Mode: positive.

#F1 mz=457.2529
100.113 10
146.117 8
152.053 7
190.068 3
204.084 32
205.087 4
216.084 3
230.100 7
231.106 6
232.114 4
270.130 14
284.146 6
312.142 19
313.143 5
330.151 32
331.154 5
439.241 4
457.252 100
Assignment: Losses from the precursor: H2O to 439.241. Formula candidates: C26H37N2O3S+ 0.76. The first would be C26H36N2O3S as [M+H]+. Assuming C26H37N2O3S+: peaks explained: 439.241 C26H35N2O2S+, 330.151 C19H24NO2S+, 312.142 C19H22NOS+, 284.146 C18H22NS+, 270.130 C17H20NS+, 232.114 C17H14N+, 231.106 C11H19O3S+, 230.100 C14H16NS+, 216.084 C13H14NS+, 204.084 C12H14NS+, 190.068 C11H12NS+, 152.053 C8H10NS+, 146.117 C7H16NO2+, 100.113 C6H14N+. Elutes at 440 s.

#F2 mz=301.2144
105.069 30 [C8H9+]
107.084 15 [C8H11+]
117.071 11 [C9H9+]
119.086 24 [C9H11+]
131.084 24 [C10H11+]
133.102 20 [C10H13+]
135.117 16 [C10H15+]
147.115 14
149.131 18 [C11H17+]
161.133 36 [C12H17+]
175.144 13
183.114 12
189.167 12
193.121 12 [C10H18NaO2+]
257.223 17
267.211 16
285.222 21
301.214 100 [C18H30NaO2+ precursor]
Assignment: Tentative composition C18H30NaO2+. A better scan would help confirm this. (p = 0.83). Elutes at 452 s.

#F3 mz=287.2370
105.070 44 [C8H9+]
117.070 17 [C9H9+]
119.087 10
129.068 11
131.086 15 [C10H11+]
143.087 11
145.101 9 [C11H13+]
157.102 13 [C12H13+]
159.118 8
161.097 12 [C11H13O+]
161.129 11
175.114 10
185.137 7
203.181 10
213.160 7
243.211 13 [C18H27+ (loss of C2H4O)]
269.225 42 [C20H29+ (loss of H2O)]
287.237 100 [C20H31O+ precursor]
Assignment: Likely the lipid FA 20:4 (C20H32O2, [M+H-H2O]+). A better scan would help confirm this. (p = 0.77). Elutes at 482 s.

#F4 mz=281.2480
109.101 20 [C8H13+]
111.117 21 [C8H15+]
133.101 20 [C10H13+]
135.117 19 [C10H15+]
147.117 30 [C11H15+]
149.133 23 [C11H17+]
161.133 34
163.147 18 [C12H19+]
165.128 24 [C11H17O+]
175.148 22
179.143 22 [C12H19O+]
189.163 17
193.158 27 [C13H21O+ (loss of C5H12O)]
221.227 19 [C16H29+ (loss of C2H4O2)]
245.226 100 [C18H29+ (loss of 2 H2O)]
246.230 21
263.237 88 [C18H31O+ (loss of H2O)]
264.239 18
Assignment: Likely formula C18H32O2 ([M+H]+, ion C18H33O2+). (p = 0.80). Elutes at 488 s.

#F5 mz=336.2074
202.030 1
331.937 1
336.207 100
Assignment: Tentative composition C21H26N3O+. A better scan would help confirm this. Elutes at 454 s.

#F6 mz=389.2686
105.070 7 [C8H9+]
121.099 5
125.060 13 [C7H9O2+]
133.102 10 [C10H13+]
144.093 5
145.100 7 [C11H13+]
147.114 8
149.023 12 [C8H5O3+]
149.131 6 [C11H17+]
161.093 5
168.079 6
169.086 8 [C9H13O3+]
189.092 6 [C12H13O2+]
193.121 13 [C12H17O2+]
357.242 100 [C23H33O3+ (loss of CH4O)]
358.245 23
359.245 10
389.267 25 [C24H37O4+ precursor]
Assignment: Likely formula C24H36O4 ([M+H]+, ion C24H37O4+). (p = 0.78). Elutes at 424 s.

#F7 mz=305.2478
105.071 9 [C8H9+]
109.101 11 [C8H13+]
119.086 11 [C9H11+]
121.101 22 [C9H13+]
131.085 9 [C10H11+]
133.099 10
135.117 16 [C10H15+]
145.102 10 [C11H13+]
147.116 13 [C11H15+]
149.133 20 [C11H17+]
151.150 9
177.164 11 [C13H21+]
221.153 15 [C14H21O2+ (loss of C6H12)]
259.242 55 [C19H31+ (loss of CH2O2)]
269.229 13
287.237 29 [C20H31O+ (loss of H2O)]
303.230 18
305.249 100 [C20H33O2+ precursor]
Assignment: A weak lead: FA 20:4, C20H32O2, [M+H]+. (p = 0.52). Elutes at 486 s.

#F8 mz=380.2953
103.055 10 [C8H7+]
105.070 100 [C8H9+]
106.072 11
121.101 12 [C9H13+]
122.097 27 [C8H12N+]
131.084 8
133.101 10 [C10H13+]
135.116 9 [C10H15+]
149.132 8 [C11H17+]
161.134 9
163.150 8
175.147 14 [C13H19+]
204.137 11 [C13H18NO+]
217.193 11
241.194 12 [C18H25+]
244.169 9 [C16H22NO+]
259.205 15 [C18H27O+]
380.298 29
Assignment: A weak lead: FA 18:4 amide of phenethylamine, C26H37NO, [M+H]+. (p = 0.55). Elutes at 475 s.

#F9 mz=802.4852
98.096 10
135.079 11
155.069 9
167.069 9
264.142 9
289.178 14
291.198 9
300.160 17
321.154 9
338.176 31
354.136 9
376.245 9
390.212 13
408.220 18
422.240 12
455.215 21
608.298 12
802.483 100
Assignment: Small ions: 98.096 C6H12N+. Elutes at 461 s.

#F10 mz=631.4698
135.116 5 [C10H15+]
147.116 4
199.140 5
215.120 4
259.236 6
325.215 6
325.270 11 [C18H38NaO3+]
326.277 7
327.230 100
328.229 29
329.230 9
345.242 20
346.245 7
347.216 5
349.213 6 [C22H30NaO2+]
376.230 8
377.231 4
631.467 18 [C40H64NaO4+ precursor]
Assignment: Tentative composition C40H64NaO4+. (p = 0.72). Elutes at 485 s.

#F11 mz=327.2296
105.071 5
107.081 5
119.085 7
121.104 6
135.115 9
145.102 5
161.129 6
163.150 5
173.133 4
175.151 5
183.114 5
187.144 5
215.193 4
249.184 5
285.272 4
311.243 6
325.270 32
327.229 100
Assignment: Tentative composition C20H32NaO2+. Elutes at 482 s.

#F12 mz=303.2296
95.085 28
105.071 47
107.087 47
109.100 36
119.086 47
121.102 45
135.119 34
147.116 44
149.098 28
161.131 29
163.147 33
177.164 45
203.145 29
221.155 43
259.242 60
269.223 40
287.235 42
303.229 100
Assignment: Tentative composition C18H32NaO2+. Elutes at 489 s.

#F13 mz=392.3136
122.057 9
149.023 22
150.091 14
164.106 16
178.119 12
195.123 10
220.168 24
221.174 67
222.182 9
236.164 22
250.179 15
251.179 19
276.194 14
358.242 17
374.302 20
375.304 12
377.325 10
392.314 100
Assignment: Tentative composition C24H42NO3+. A better scan would help confirm this. Elutes at 445 s.

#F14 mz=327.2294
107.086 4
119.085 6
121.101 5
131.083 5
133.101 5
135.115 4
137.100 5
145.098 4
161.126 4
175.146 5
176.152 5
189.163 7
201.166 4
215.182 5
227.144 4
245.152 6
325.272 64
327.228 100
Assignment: Tentative composition C20H32NaO2+. Elutes at 481 s.

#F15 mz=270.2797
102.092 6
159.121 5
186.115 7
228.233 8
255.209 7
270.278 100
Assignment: Likely formula C17H35NO ([M+H]+, ion C17H36NO+). Elutes at 487 s.

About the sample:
Organism or sample type: Cyanobacteria
Mass spectrometer: maXis
Study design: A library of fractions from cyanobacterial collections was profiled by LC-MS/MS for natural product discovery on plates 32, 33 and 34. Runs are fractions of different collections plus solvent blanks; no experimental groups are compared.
Study: Cyanobacteria Plate 32 33 34
